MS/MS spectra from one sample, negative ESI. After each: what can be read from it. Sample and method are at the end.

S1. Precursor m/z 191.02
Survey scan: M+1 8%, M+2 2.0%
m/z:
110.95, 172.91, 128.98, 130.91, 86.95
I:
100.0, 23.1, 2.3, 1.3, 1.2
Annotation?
Likely inorganic or metal-containing ion. This scan alone may not settle the call. Confidence 0.78. Eluted at 813 s. Collision energy 35.

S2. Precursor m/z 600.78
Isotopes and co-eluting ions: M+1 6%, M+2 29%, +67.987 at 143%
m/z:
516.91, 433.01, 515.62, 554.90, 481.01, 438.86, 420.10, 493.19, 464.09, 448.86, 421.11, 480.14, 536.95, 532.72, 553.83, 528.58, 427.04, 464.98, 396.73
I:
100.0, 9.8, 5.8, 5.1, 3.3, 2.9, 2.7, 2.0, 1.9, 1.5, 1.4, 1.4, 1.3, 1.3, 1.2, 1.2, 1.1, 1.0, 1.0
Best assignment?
Likely inorganic or metal-containing ion. Confidence 0.65. Eluted at 660 s. Collision energy 35.

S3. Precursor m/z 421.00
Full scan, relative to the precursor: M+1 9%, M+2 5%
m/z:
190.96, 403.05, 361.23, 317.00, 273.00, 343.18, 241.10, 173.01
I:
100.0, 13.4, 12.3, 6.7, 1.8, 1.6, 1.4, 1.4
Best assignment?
Likely inorganic or metal-containing ion. This scan alone may not settle the call. Confidence 0.78. Eluted at 817 s. Collision energy 35.

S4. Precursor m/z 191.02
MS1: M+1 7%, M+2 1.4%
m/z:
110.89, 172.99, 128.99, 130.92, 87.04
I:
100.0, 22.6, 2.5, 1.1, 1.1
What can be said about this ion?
Likely inorganic or metal-containing ion. This scan alone may not settle the call. Confidence 0.78. Eluted at 811 s. Collision energy 35.

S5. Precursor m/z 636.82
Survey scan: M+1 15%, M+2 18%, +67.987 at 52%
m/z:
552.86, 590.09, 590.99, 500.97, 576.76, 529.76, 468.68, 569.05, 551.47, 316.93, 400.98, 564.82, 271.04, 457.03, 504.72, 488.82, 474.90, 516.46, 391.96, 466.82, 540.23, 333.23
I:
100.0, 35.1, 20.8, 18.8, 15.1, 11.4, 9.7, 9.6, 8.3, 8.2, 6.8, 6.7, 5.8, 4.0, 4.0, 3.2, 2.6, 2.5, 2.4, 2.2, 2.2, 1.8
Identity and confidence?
Likely inorganic or metal-containing ion. Confidence 0.65. Eluted at 662 s. Collision energy 35.

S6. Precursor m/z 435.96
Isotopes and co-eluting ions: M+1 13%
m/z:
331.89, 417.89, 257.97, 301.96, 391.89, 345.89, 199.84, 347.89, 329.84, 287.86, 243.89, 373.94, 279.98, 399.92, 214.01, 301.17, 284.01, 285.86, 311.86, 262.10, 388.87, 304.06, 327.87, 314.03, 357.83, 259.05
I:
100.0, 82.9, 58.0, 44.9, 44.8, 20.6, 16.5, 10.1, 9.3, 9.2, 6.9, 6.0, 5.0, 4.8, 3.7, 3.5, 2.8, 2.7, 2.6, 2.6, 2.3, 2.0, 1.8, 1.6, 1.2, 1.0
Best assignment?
Likely inorganic or metal-containing ion. Confidence 0.65. Eluted at 805 s. Collision energy 35.

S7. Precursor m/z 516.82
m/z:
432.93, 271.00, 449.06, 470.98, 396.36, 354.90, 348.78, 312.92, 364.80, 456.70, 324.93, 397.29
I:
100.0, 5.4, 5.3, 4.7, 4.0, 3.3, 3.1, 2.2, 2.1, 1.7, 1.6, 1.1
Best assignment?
Likely inorganic or metal-containing ion. Confidence 0.65. The spectrum may be mixed. Eluted at 665 s. Collision energy 35.

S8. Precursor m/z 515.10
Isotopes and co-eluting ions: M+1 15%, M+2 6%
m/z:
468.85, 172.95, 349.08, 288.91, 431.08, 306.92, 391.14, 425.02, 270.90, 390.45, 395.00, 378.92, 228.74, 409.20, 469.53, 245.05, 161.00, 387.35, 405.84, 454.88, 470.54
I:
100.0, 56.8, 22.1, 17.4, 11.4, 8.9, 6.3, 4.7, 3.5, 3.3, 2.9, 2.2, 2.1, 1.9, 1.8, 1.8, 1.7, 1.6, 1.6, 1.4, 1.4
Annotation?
Likely inorganic or metal-containing ion. Confidence 0.65. Eluted at 899 s. Collision energy 35.

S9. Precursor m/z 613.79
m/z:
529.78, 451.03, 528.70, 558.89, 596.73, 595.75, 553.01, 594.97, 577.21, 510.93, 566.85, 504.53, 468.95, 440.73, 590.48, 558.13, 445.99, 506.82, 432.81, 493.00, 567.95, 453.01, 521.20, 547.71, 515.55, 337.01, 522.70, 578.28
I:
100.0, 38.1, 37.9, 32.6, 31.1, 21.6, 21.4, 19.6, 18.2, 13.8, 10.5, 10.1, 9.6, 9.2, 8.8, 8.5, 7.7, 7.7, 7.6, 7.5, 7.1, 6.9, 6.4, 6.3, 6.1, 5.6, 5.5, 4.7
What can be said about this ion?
Likely inorganic or metal-containing ion. Confidence 0.65. The spectrum may be mixed. Eluted at 673 s. Collision energy 35.

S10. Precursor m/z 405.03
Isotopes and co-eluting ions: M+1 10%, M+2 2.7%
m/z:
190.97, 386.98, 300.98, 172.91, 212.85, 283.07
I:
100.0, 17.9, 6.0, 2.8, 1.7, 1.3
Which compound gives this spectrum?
Likely inorganic or metal-containing ion. Confidence 0.65. Eluted at 818 s. Collision energy 35.

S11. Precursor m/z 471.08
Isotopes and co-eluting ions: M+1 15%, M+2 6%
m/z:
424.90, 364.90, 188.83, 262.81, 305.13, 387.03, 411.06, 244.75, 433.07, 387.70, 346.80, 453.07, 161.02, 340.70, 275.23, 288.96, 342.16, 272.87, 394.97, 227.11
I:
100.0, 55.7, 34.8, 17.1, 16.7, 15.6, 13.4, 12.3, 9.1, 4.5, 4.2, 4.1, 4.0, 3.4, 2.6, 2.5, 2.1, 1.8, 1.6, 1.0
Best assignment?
Likely inorganic or metal-containing ion. Confidence 0.65. Eluted at 775 s. Collision energy 35.

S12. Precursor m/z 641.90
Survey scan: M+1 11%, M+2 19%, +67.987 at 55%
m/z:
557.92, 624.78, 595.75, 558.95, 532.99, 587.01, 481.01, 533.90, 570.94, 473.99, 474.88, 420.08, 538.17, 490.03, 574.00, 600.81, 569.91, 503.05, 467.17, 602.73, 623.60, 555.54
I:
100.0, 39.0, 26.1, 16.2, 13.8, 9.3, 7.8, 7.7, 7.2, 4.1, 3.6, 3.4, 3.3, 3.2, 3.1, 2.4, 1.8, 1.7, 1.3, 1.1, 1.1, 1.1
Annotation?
Likely inorganic or metal-containing ion. Confidence 0.65. Eluted at 668 s. Collision energy 35.

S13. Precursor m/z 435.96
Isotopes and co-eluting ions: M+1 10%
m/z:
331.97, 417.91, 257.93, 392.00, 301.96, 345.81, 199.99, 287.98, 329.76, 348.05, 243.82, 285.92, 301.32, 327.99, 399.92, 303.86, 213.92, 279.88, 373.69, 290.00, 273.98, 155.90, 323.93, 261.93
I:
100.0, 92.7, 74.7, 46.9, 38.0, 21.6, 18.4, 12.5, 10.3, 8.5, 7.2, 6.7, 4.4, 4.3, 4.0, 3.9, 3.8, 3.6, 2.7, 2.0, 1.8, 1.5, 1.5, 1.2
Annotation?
Likely inorganic or metal-containing ion. Confidence 0.65. Eluted at 796 s. Collision energy 35.

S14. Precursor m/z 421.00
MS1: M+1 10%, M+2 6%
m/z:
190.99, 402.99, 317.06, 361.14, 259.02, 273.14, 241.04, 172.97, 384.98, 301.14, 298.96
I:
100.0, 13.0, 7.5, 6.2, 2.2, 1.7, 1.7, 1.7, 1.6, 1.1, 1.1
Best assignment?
Likely inorganic or metal-containing ion. Confidence 0.80. Eluted at 814 s. Collision energy 35.

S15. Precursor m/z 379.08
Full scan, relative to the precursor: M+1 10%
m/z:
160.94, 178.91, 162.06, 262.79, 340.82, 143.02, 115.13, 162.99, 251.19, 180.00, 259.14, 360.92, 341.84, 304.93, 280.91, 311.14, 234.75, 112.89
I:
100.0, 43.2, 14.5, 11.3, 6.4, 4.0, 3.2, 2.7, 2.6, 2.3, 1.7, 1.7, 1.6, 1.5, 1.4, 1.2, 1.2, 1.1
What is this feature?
Likely inorganic or metal-containing ion. Confidence 0.65. Eluted at 883 s. Collision energy 35.

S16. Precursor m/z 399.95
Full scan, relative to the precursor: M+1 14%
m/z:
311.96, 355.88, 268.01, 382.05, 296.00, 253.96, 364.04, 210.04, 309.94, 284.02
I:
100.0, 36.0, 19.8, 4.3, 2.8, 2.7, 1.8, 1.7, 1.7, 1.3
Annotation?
Likely inorganic or metal-containing ion. Confidence 0.65. Eluted at 798 s. Collision energy 35.

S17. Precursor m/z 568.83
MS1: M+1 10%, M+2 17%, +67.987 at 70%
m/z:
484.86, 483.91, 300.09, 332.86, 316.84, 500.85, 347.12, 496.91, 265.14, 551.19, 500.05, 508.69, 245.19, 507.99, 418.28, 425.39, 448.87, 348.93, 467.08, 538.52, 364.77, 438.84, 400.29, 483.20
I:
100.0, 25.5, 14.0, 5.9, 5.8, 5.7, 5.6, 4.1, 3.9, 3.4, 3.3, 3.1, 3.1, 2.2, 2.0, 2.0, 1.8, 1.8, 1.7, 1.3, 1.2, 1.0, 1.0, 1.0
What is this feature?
Likely inorganic or metal-containing ion. Confidence 0.65. Eluted at 664 s. Collision energy 35.

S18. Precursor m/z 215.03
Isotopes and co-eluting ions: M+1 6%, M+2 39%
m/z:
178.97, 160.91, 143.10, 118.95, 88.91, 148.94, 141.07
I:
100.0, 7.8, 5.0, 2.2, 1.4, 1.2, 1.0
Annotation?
Likely inorganic or metal-containing ion. Confidence 0.65. Eluted at 719 s. Collision energy 35.

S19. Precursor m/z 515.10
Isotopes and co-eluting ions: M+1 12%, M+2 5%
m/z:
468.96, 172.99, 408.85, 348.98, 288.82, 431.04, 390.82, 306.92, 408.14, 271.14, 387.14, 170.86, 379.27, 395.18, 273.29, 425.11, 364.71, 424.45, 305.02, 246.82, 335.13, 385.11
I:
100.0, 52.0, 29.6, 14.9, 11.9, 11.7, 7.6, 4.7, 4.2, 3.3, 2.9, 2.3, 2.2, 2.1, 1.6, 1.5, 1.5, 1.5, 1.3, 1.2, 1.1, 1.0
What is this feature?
Likely inorganic or metal-containing ion. Confidence 0.65. Eluted at 921 s. Collision energy 35.

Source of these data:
Listed for the study as a whole: food metagenome, blank sample
Acquired on: LTQ-FT (Thermo Fisher Scientific)
Sample: food: Yogurt; organism: food metagenome
Study: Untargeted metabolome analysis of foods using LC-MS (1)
